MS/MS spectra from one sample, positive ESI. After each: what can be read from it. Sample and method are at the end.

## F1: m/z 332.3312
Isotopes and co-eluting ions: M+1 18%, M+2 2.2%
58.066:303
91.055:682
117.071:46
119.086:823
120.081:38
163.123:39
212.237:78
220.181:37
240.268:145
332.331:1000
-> Ranked ion formulas (unconfirmed): C23H42N+, score 0.81. Assuming C23H42N+: peaks explained: 119.086 C9H11+, 117.071 C9H9+, 91.055 C7H7+, 58.066 C3H8N+. RT 363 s. Energy setting: 40.

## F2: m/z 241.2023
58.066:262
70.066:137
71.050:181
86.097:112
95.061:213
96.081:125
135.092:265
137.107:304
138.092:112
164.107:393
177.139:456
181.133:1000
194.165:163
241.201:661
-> Small ions: 137.107 C8H13N2+, 96.081 C6H10N+, 95.061 C5H7N2+, 86.097 C5H12N+, 70.066 C4H8N+, 58.066 C3H8N+. The spectrum may be mixed. RT 365 s. Energy setting: 40.

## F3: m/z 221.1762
58.066:429 (C3H8N+ (loss of C9H13N3))
84.081:331 (C5H10N+ (loss of C7H11N3))
110.097:356 (C7H12N+ (loss of C5H9N3))
121.089:360 (C8H11N+•)
135.092:512
137.107:496 (C8H13N2+ (loss of C4H8N2))
148.087:606 (C8H10N3+ (loss of C4H11N))
148.100:419 (C9H12N2+•)
161.106:448
162.115:835 (C10H14N2+•)
163.123:1000
164.107:477 (C8H12N4+•)
164.119:340 (C9H14N3+ (loss of C3H7N))
179.118:963
-> Composition C12H21N4+; not identified further. Another ion of the same compound would help confirm this. The spectrum may be mixed. RT 368 s. Energy setting: 40.

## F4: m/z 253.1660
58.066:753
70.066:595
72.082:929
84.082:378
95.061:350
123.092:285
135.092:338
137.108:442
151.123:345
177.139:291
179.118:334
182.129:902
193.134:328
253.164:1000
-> Small ions: 137.108 C8H13N2+, 123.092 C7H11N2+, 95.061 C5H7N2+, 84.082 C5H10N+, 72.082 C4H10N+, 70.066 C4H8N+, 58.066 C3H8N+. The spectrum may be mixed. RT 368 s. Energy setting: 40.

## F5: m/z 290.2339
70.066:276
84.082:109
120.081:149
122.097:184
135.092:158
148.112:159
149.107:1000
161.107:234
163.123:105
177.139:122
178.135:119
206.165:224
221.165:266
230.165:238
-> Small ions: 84.082 C5H10N+, 70.066 C4H8N+. The spectrum may be mixed. RT 370 s. Energy setting: 40.

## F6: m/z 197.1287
58.066:502 (C3H8N+ (loss of C7H9NO2))
70.066:651 (C4H8N+ (loss of C6H9NO2))
72.082:972 (C4H10N+ (loss of C6H7NO2))
84.082:373 (C5H10N+ (loss of C5H7NO2))
110.097:520 (C7H12N+ (loss of C3H5NO2))
111.081:474 (C7H11O+ (loss of C3H6N2O))
125.096:443 (C8H13O+ (loss of C2H4N2O))
126.092:376 (C7H12NO+ (loss of C3H5NO))
136.112:511 (C9H14N+ (loss of CH3NO2))
140.107:1000 (C8H14NO+ (loss of C2H3NO))
154.123:660 (C9H16NO+ (loss of HNCO))
179.154:899
180.138:508
197.128:684 (precursor)
-> C10H17N2O2+; most likely C10H16N2O2 as [M+H]+. No structure assigned. The spectrum may be mixed. RT 372 s. Energy setting: 40.

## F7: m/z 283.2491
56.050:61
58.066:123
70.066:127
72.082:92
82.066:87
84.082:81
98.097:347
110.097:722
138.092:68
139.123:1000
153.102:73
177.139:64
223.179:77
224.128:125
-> Small ions: 139.123 C8H15N2+, 110.097 C7H12N+, 98.097 C6H12N+, 84.082 C5H10N+, 82.066 C5H8N+, 72.082 C4H10N+, 70.066 C4H8N+, 58.066 C3H8N+, 56.050 C3H6N+. Ranked ion formulas (unconfirmed): C15H31N4O+, score 0.24. The spectrum may be mixed. RT 372 s. Energy setting: 40.

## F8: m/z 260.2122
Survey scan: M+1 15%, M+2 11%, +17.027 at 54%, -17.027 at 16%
58.066:92 (C3H8N+)
72.082:64 (C4H10N+ (loss of C12H16N2))
120.081:78
134.097:72
146.097:159 (C10H12N+ (loss of C6H14N2))
148.112:676 (C10H14N+ (loss of C6H12N2))
159.092:78 (C10H11N2+ (loss of C6H15N))
160.112:78 (C11H14N+ (loss of C5H12N2))
161.107:102 (C10H13N2+ (loss of C6H13N))
162.128:98
186.128:133 (C13H16N+ (loss of C3H10N2))
189.139:193 (C12H17N2+ (loss of C4H9N))
203.154:190
260.212:1000 (precursor)
-> Tentative composition C16H26N3+. Another ion of the same compound would help confirm this. RT 373 s. Energy setting: 40.

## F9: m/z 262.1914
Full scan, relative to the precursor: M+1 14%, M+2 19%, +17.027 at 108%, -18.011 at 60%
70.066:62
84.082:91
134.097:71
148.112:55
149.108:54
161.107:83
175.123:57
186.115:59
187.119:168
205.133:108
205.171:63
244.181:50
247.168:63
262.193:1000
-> Precursor loses H2O to 244.181. Small ions: 149.108 C9H13N2+, 84.082 C5H10N+, 70.066 C4H8N+. RT 389 s. Energy setting: 40.

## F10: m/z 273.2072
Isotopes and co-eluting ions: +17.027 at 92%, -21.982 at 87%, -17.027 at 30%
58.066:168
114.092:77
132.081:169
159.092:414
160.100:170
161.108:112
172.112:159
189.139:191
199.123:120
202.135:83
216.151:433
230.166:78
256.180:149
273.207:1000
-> Small ions: 161.108 C10H13N2+, 132.081 C9H10N+, 58.066 C3H8N+. RT 392 s. Energy setting: 40.

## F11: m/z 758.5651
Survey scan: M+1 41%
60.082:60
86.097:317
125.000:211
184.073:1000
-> Tentatively the lipid PC 34:3 (C42H78NO8P, [M+H]+). The selected precursor is its M+2 isotope peak. RT 394 s. Energy setting: 40.

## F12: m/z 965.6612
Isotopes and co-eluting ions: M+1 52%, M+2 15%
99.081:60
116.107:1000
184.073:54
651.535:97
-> Small ions: 116.107 C6H14NO+, 99.081 C6H11O+. RT 404 s. Energy setting: 40.

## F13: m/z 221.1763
58.066:458 (C3H8N+ (loss of C9H13N3))
84.082:340 (C5H10N+ (loss of C7H11N3))
95.061:352 (C5H7N2+ (loss of C7H14N2))
110.097:423 (C7H12N+ (loss of C5H9N3))
121.089:395 (C8H11N+•)
135.092:514
137.107:549 (C8H13N2+ (loss of C4H8N2))
148.087:542 (C8H10N3+ (loss of C4H11N))
148.100:339 (C9H12N2+•)
161.105:430
162.115:878 (C10H14N2+•)
163.123:1000
164.107:555 (C8H12N4+•)
179.118:973
-> Composition C12H21N4+; not identified further. Another ion of the same compound would help confirm this. The spectrum may be mixed. RT 405 s. Energy setting: 40.

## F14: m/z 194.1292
58.066:99 (C3H8N+ (loss of C7H8N2O))
70.066:96 (C4H8N+ (loss of C6H8N2O))
96.081:104 (C6H10N+ (loss of C4H6N2O))
108.081:171 (C7H10N+ (loss of C3H6N2O))
120.081:267
134.097:96
135.092:403
136.112:97 (C9H14N+ (loss of CH2N2O))
137.107:1000 (C8H13N2+ (loss of C2H3NO))
148.112:204
152.119:102 (C8H14N3+ (loss of C2H2O))
165.139:865
177.139:499
194.131:164 (precursor)
-> Tentative composition C10H16N3O+. The spectrum may be mixed. RT 443 s. Energy setting: 40.
Structure candidates for C10H15N3O [M+H]+, most likely first: Sabcomeline, CON=C(C#N)C1CN2CCC1CC2 26%; none of these 74%

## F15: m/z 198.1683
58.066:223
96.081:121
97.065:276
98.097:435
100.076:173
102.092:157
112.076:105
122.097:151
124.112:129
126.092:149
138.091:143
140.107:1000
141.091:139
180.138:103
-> Composition C11H21N2O+; not identified further. The selected precursor is its M+1 isotope peak. The spectrum may be mixed. RT 458 s. Energy setting: 40.

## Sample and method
Species: Mus musculus
MS platform: Thermo Q Exactive Plus Orbitrap
Study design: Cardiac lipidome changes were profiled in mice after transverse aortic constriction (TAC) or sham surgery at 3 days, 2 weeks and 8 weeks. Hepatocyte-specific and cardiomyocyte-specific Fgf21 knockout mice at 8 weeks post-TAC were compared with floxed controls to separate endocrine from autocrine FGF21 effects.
Time: 8 weeks post-surgery
Material: heart
Genotype: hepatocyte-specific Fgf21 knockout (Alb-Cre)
Method: positive ion mode, reversed phase C18
Treatment: transverse aortic constriction
Dataset: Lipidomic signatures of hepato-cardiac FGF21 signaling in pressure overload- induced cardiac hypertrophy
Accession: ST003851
